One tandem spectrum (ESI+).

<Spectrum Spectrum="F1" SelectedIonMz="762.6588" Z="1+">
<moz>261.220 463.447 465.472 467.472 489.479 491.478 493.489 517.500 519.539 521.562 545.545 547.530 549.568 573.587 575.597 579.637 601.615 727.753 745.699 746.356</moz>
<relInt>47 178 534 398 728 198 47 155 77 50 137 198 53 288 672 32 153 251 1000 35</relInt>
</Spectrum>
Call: Ion formula probably C47H88NO6+. A better scan would help confirm this. Elutes at 25.7 min.

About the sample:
Instrument: LTQ Velos ETD
Method: LC-MS/MS lipidomics, positive mode
Run type: pooled QC
Dataset: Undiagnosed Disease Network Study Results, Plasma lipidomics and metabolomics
